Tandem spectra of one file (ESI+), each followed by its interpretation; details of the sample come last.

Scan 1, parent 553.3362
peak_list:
  98.9737: 8
  129.0508: 7  # C4H10NaO3+
  153.1274: 7  # C10H17O+
  173.1451: 7
  185.9804: 8
  189.0177: 14
  211.1305: 38
  237.1460: 8
  256.1419: 8
  263.0479: 7
  268.1746: 7
  270.1824: 18
  296.2084: 17
  298.2010: 8
  303.1820: 9  # C15H27O6+
  317.1230: 14
  357.1890: 66
  383.2355: 11
  407.2837: 81  # C24H39O5+
  408.2829: 17
  409.2875: 24
  553.3337: 100  # precursor
Interpretation: Likely formula C28H50O9 ([M+Na]+, ion C28H50NaO9+). This scan alone may not settle the call. Confidence 0.90. RT 5.4 min.
Structure candidates for C28H50O9 [M+Na]+, most likely first: CCCCCCC=CCC(CC(=O)OC(CCCCCCC)CC(=O)O)OC1OC(C)C(O)C(O)C1O, p=0.11; CCCCCCCC=CC(CC(=O)O)OC(=O)CC(CCCCCCC)OC1OC(C)C(O)C(O)C1O (in silico), p=0.10; something else, p=0.79

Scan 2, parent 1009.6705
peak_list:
  111.0457: 6  # C6H7O2+
  135.1234: 11
  144.1072: 6
  153.0475: 12
  153.1266: 100  # C10H17O+
  154.1322: 5
  155.1296: 7
  171.1364: 54  # C10H19O2+
  172.1441: 13
  189.1527: 35
  190.1501: 5
  195.0594: 6
  221.0848: 7
  254.1162: 5
  257.1020: 6  # C12H17O6+
  281.1818: 8
  293.1301: 21  # C23H17+
  308.0742: 5
  332.2136: 7
  341.2671: 23  # C20H37O4+
  359.2804: 34  # C20H39O5+
  378.3603: 7
Interpretation: Tentative composition C52H97O18+. Confidence 0.71. RT 5.3 min.
Structure candidates for C26H48O9 [2M+H]+, most likely first: Rha-C10-C10, CCCCCCCC(CC(=O)O)OC(=O)CC(CCCCCCC)OC1OC(C)C(O)C(O)C1O, p=0.30; something else, p=0.70

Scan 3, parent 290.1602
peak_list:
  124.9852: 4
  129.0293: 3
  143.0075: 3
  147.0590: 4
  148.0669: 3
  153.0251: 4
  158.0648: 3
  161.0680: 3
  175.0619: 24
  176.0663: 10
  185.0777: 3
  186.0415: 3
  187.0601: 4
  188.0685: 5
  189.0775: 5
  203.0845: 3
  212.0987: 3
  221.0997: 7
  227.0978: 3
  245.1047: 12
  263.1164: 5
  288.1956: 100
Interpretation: Reads as calcium adduct ion (CaC13H29NOCl+). Confidence 0.60. RT 5.3 min.

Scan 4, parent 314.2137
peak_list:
  146.0589: 23  # C9H8NO+
  147.0642: 4
  158.0565: 5
  159.0671: 8
  163.0557: 4  # C13H7+
  172.0792: 5
  174.0566: 9  # C10H8NO2+
  175.0633: 55
  176.0692: 8
  186.0543: 5  # C11H8NO2+
  188.0727: 22  # C11H10NO2+
  189.0761: 7
  199.0676: 4
  202.0858: 4  # C12H12NO2+
  209.0861: 5
  214.0875: 6  # C13H12NO2+
  221.0276: 4
  227.0971: 5
  245.1037: 19
  263.1152: 10
  312.2002: 10
  314.2116: 100  # precursor
Interpretation: Likely formula C20H27NO2 ([M+H]+, ion C20H28NO2+). Likely class: Quinolines and derivatives. Confidence 0.90. RT 5.1 min.
Structure candidates for C20H27NO2 [M+H]+, most likely first: 1-hydroxy-2-[(Z)-undec-4-enyl]quinolin-4-one, CCCCCCC=CCCCc1cc(=O)c2ccccc2n1O, p=0.13; CCCCCCC=CCCCc1[nH]c2ccccc2c(=O)c1O (in silico), p=0.03; something else, p=0.84

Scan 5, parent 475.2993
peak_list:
  115.0574: 8
  147.1142: 8
  191.0737: 9
  212.0798: 5
  225.1116: 5
  238.2662: 6
  246.0322: 7
  251.0483: 100
  252.0519: 11
  269.0624: 6
  275.1712: 6
  307.1093: 72  # C16H20O4P+
  308.1124: 13
  309.1150: 5
  327.1094: 6
  347.1788: 7  # C20H28O3P+
  363.1755: 58  # C20H28O4P+
  364.1705: 7
  396.2461: 5
  455.1674: 7
  473.3554: 7
Interpretation: Likely formula C28H43O4P ([M+H]+, ion C28H44O4P+). Likely class: Organic phosphoric acids and derivatives. Confidence 0.87. RT 6.0 min.
Structure candidates for C28H43O4P [M+H]+, most likely first: bis(2,4-ditert-butylphenyl) hydrogen phosphate, CC(C)(C)c1ccc(OP(=O)(O)Oc2ccc(C(C)(C)C)cc2C(C)(C)C)c(C(C)(C)C)c1, p=0.30; bis(2,6-ditert-butylphenyl) hydrogen phosphate, CC(C)(C)c1cccc(C(C)(C)C)c1OP(=O)(O)Oc1c(C(C)(C)C)cccc1C(C)(C)C, p=0.07; CC(C)(C)CC(C)(C)c1ccc(OP(=O)(O)Oc2ccc(C(C)(C)CC(C)(C)C)cc2)cc1, p=0.04; bis(3,5-ditert-butylphenyl) hydrogen phosphate, CC(C)(C)c1cc(OP(=O)(O)Oc2cc(C(C)(C)C)cc(C(C)(C)C)c2)cc(C(C)(C)C)c1, p=0.03; something else, p=0.56

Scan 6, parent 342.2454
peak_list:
  158.0606: 6  # C10H8NO+
  159.0680: 42
  160.0735: 10
  162.0553: 4  # C9H8NO2+
  172.0766: 16  # C11H10NO+
  173.0792: 4
  175.0645: 8
  184.0740: 8  # C12H10NO+
  185.0854: 4
  186.0875: 7
  188.0701: 8  # C11H10NO2+
  196.0757: 5
  198.0918: 15  # C13H12NO+
  200.0987: 7
  210.0966: 3
  214.0894: 7
  228.1364: 4  # C15H18NO+
  230.1152: 3  # C14H16NO2+
  254.1517: 4  # C17H20NO+ loss of C5H12O
  324.2311: 11  # C22H30NO+ loss of H2O
  340.2286: 27
  342.2424: 100  # precursor
Interpretation: Tentative composition C22H32NO2+. This scan alone may not settle the call. Confidence 0.57. RT 5.1 min.

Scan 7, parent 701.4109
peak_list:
  71.0483: 9  # C4H7O+
  98.9735: 8
  171.0693: 8
  187.0537: 5
  203.0227: 5
  211.1281: 21  # C10H20NaO3+
  227.0953: 8
  263.0420: 15  # C9H11O9+
  315.1088: 82  # C14H19O8+
  316.1017: 7
  317.1261: 8  # C14H21O8+
  333.1176: 8
  351.1684: 6
  357.9012: 7
  409.2922: 78
  410.2939: 18
  503.2455: 17
  504.2377: 6
  531.2761: 11
  555.3522: 27
  556.3500: 15
  701.4066: 100  # precursor
Interpretation: Likely formula C34H62O13 ([M+Na]+, ion C34H62NaO13+). Likely class: Fatty Acyls. Confidence 0.92. RT 5.4 min.
Structure candidates for C34H62O13 [M+Na]+, most likely first: CCCCCCCCCC(CC(=O)O)OC(=O)CC(CCCCCCC)OC1OC(C)C(O)C(O)C1OC1OC(C)C(O)C(O)C1O, p=0.30; something else, p=0.70

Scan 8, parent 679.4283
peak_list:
  97.0615: 6
  111.0469: 16
  111.1120: 6
  129.0535: 7  # C6H9O3+
  135.1178: 24  # C10H15+
  153.0575: 12
  153.1281: 100  # C10H17O+
  154.1297: 10
  163.1495: 43  # C12H19+
  164.1507: 7
  171.0638: 6  # C8H11O4+
  171.1373: 62  # C10H19O2+
  181.1583: 91  # C12H21O+
  182.1614: 11
  189.1445: 9
  199.1707: 55  # C12H23O2+
  200.1746: 9
  201.0774: 8  # C9H13O5+
  239.0954: 9
  257.1021: 7  # C12H17O6+
  275.1169: 8
  293.1180: 8  # C19H17O3+
Interpretation: Tentatively CCCCCCCCCC(CC(=O)OC(CCCCCCC)CC(=O)O)OC1OC(C)C(O)C(O)C1OC1OC(C)C(O)C(O)C1O or a related isomer (C34H62O13, [M+H]+). Likely class: Fatty Acyls. Confidence 0.52. RT 5.4 min.
Structure candidates for C34H62O13 [M+H]+, most likely first: CCCCCCCCCC(CC(=O)OC(CCCCCCC)CC(=O)O)OC1OC(C)C(O)C(O)C1OC1OC(C)C(O)C(O)C1O, p=0.18; CCCCCCCCCC(CC(=O)O)OC(=O)CC(CCCCCCC)OC1OC(C)C(O)C(O)C1OC1OC(C)C(O)C(O)C1O, p=0.14; something else, p=0.68

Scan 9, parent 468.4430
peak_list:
  102.0858: 8
  184.0383: 4
  184.1680: 6  # C11H22NO+
  211.0321: 5
  234.0055: 5
  239.1031: 7
  245.0334: 6
  286.1694: 7
  297.1414: 6
  311.2973: 50  # C20H39O2+
  312.2945: 5
  313.2939: 4
  328.3267: 10
  343.1642: 5
  368.3506: 100  # C23H46NO2+
  369.3600: 21
  370.3465: 7  # C26H44N+ loss of C3H14O3
  394.3831: 5
  412.3811: 5  # C25H50NO3+ loss of C4H8
  426.1103: 5
  452.1941: 5
  468.4415: 19  # precursor
Interpretation: Tentatively CCCCCCCCCCCCCCCCCC(=O)OCCN1C(C)(C)CC(O)CC1(C)C or a related isomer (C29H57NO3, [M+H]+). Confidence 0.52. RT 5.9 min.
Structure candidates for C29H57NO3 [M+H]+, most likely first: CCCCCCCCCCCCCCCCCC(=O)OCCN1C(C)(C)CC(O)CC1(C)C, p=0.35; something else, p=0.65

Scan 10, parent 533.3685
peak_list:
  69.0680: 4
  93.0687: 3
  95.0836: 3
  97.0667: 8
  99.0816: 3
  107.0873: 5  # C8H11+
  109.1030: 4
  111.0792: 3
  111.1201: 9
  115.0781: 5
  121.0989: 3
  135.1156: 20  # C10H15+
  136.1197: 3
  153.1280: 100  # C10H17O+
  154.1308: 13
  163.1491: 56  # C12H19+
  164.1533: 8
  171.1370: 42  # C10H19O2+
  172.1402: 4
  181.1595: 79  # C12H21O+
  182.1629: 6
  199.1712: 26  # C12H23O2+
Interpretation: Tentatively CCCCCCCCCC(CC(=O)OC(CCCCCCC)CC(=O)O)OC1OC(C)C(O)C(O)C1O or a related isomer (C28H52O9, [M+H]+). Likely class: Fatty Acyls. Confidence 0.52. RT 5.8 min.
Structure candidates for C28H52O9 [M+H]+, most likely first: CCCCCCCCCC(CC(=O)OC(CCCCCCC)CC(=O)O)OC1OC(C)C(O)C(O)C1O, p=0.26; CCCCCCCCCC(CC(=O)O)OC(=O)CC(CCCCCCC)OC1OC(C)C(O)C(O)C1O, p=0.18; something else, p=0.56

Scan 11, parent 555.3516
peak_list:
  86.0283: 11
  147.0755: 12
  157.0085: 11
  171.0545: 11
  200.1663: 10
  207.0510: 10  # C7H11O7+
  211.1306: 90
  239.1439: 13  # C17H19O+
  244.1263: 14
  245.0773: 14
  263.1151: 11  # C11H19O7+
  270.1880: 29
  357.1895: 91
  358.1890: 24
  383.2201: 15
  385.2269: 11
  407.2754: 61  # C22H40NaO5+
  409.2915: 100  # C22H42NaO5+
  410.3024: 16
  451.2458: 28
  553.3329: 80
  555.3483: 100  # precursor
Interpretation: Tentatively CCCCCCCCCC(CC(=O)O)OC(=O)CC(CCCCCCC)OC1OC(C)C(O)C(O)C1O or a related isomer (C28H52O9, [M+Na]+). This scan alone may not settle the call. Confidence 0.52. RT 5.6 min.
Structure candidates for C28H52O9 [M+Na]+, most likely first: CCCCCCCCCC(CC(=O)O)OC(=O)CC(CCCCCCC)OC1OC(C)C(O)C(O)C1O, p=0.36; CCCCCCCCCC(CC(=O)OC(CCCCCCC)CC(=O)O)OC1OC(C)C(O)C(O)C1O, p=0.09; something else, p=0.55

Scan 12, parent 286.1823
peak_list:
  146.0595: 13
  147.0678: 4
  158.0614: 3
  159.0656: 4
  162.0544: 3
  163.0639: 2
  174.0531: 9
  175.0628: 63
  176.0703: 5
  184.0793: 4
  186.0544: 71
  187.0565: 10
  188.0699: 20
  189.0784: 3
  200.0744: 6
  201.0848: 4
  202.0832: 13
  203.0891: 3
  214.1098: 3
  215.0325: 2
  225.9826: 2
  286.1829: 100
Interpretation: Reads as calcium adduct ion (CaC15H29NNa+). Confidence 0.79. RT 5.1 min.

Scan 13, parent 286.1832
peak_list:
  119.0746: 5
  144.0457: 5  # C9H6NO+
  146.0574: 26
  159.0684: 21
  162.0562: 7  # C9H8NO2+
  163.0476: 6
  165.0723: 7
  172.0788: 9
  175.0647: 44
  176.0676: 9
  184.0713: 10
  186.0567: 68  # C11H8NO2+
  187.0582: 7
  188.0707: 33  # C11H10NO2+ loss of C7H14
  200.0824: 8
  201.0741: 6
  214.0988: 5
  230.1120: 7
  242.1386: 6
  254.1158: 5
  284.2052: 5
  286.1802: 100  # precursor
Interpretation: Likely formula C18H23NO2 ([M+H]+, ion C18H24NO2+). Likely class: Quinolines and derivatives. This scan alone may not settle the call. Confidence 0.82. RT 6.1 min.
Structure candidates for C18H23NO2 [M+H]+, most likely first: 1-hydroxy-2-(non-1-en-1-yl)quinolin-4-one, CCCCCCCC=Cc1cc(=O)c2ccccc2n1O, p=0.20; CCCCCCCC=Cc1[nH]c2ccccc2c(=O)c1O (in silico), p=0.07; something else, p=0.73

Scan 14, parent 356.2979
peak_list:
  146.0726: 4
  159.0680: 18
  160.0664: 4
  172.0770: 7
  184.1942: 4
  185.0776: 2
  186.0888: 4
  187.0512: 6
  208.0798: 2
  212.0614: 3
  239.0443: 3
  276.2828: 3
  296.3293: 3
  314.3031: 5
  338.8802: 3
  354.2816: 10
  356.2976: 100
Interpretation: Tentative composition C24H38NO+. This scan alone may not settle the call. RT 6.2 min.

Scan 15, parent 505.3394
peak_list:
  81.0700: 1
  93.0699: 3
  95.0873: 2
  97.0992: 1
  98.0840: 1
  107.0850: 4  # C8H11+
  109.1003: 5  # C8H13+
  111.1164: 4  # C8H15+
  115.0727: 3
  130.0518: 2
  135.1168: 27  # C10H15+
  136.1170: 5
  143.1062: 2
  153.1267: 100  # C10H17O+
  154.1326: 6
  171.1383: 42  # C10H19O2+
  172.1387: 5
  179.1424: 1
  181.1528: 2
  189.1460: 3
  244.1759: 1
  289.9989: 1
Interpretation: [M+H]+ of C26H48O9; probably Rha-C10-C10, CCCCCCCC(CC(=O)O)OC(=O)CC(CCCCCCC)OC1OC(C)C(O)C(O)C1O or a near isomer. Likely class: Fatty Acyls. Confidence 0.80. RT 5.1 min.
Structure candidates for C26H48O9 [M+H]+, most likely first: Rha-C10-C10, CCCCCCCC(CC(=O)O)OC(=O)CC(CCCCCCC)OC1OC(C)C(O)C(O)C1O, p=0.80; something else, p=0.20

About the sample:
Species: Pseudomonas aeruginosa
Instrument: microTOF LC
Preparation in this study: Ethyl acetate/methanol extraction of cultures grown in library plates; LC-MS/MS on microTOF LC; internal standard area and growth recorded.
Extract: ethyl acetate/methanol
Genotype: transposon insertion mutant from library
Strain: PA14
Study: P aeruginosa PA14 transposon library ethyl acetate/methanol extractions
